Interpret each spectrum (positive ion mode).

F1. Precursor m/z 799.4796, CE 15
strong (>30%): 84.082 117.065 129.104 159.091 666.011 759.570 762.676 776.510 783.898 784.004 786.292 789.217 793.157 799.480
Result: Formula: undetermined. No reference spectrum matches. The spectrum may be mixed. Elutes at 421 s.

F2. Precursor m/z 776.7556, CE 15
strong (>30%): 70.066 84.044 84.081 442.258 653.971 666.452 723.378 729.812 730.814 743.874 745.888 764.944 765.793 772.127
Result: Formula: undetermined. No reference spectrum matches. The spectrum may be mixed. Elutes at 423 s.

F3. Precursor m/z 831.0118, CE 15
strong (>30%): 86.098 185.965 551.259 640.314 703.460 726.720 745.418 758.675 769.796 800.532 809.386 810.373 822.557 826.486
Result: Formula: undetermined. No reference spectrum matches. The spectrum may be mixed. Elutes at 424 s.

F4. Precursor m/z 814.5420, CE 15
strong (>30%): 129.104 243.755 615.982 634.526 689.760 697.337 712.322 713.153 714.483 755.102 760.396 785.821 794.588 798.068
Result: Formula: undetermined. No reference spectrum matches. The spectrum may be mixed. Elutes at 424 s.

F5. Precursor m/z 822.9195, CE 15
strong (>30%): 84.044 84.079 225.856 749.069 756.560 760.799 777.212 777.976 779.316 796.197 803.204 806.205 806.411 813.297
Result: Formula: undetermined. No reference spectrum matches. The spectrum may be mixed. Elutes at 431 s.

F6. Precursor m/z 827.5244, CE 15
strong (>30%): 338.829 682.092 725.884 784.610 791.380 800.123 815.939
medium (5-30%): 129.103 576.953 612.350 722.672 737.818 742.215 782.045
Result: Formula: undetermined. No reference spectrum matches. The spectrum may be mixed. Elutes at 432 s.

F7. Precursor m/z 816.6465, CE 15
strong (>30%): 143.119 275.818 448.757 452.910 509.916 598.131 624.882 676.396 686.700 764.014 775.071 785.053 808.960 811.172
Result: Formula: undetermined. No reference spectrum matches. The spectrum may be mixed. Elutes at 433 s.

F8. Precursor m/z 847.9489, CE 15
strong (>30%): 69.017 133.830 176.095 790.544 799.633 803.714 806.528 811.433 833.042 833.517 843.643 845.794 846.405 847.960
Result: Formula: undetermined. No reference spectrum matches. The spectrum may be mixed. Elutes at 434 s.

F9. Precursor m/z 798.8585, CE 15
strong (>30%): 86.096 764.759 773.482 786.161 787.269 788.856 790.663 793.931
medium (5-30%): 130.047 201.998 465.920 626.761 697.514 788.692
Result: Formula: undetermined. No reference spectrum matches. The spectrum may be mixed. Elutes at 435 s.

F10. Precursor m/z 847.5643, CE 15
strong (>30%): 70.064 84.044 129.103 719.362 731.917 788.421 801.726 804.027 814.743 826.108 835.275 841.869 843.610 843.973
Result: Formula: undetermined. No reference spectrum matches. The spectrum may be mixed. Elutes at 447 s.

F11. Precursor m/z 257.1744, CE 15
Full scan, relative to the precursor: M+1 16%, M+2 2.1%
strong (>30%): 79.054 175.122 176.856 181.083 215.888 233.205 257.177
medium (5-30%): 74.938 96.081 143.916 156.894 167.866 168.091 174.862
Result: Formula: undetermined. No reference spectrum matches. Elutes at 456 s.

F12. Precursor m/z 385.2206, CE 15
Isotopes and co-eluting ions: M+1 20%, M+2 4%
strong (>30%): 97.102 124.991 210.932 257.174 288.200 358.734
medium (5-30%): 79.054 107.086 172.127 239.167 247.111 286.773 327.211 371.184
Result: Formula: undetermined. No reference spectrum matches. Elutes at 456 s.

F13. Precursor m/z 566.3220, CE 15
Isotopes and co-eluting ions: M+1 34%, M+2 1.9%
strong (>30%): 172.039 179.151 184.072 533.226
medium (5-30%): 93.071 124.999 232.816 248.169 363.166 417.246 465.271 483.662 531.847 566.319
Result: Formula: undetermined. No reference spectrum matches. Elutes at 465 s.

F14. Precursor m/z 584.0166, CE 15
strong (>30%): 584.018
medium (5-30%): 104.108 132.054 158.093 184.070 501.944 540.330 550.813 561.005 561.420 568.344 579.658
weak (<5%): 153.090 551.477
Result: Formula: undetermined. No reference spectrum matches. The spectrum may be mixed. Elutes at 470 s.

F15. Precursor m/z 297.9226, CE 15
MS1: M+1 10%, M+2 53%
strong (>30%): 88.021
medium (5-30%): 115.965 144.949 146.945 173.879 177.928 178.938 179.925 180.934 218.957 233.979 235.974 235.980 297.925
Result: Reads as inorganic or metal-containing ion. (p = 0.80). Elutes at 473 s.

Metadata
Instrument: Waters SYNAPT G2-S
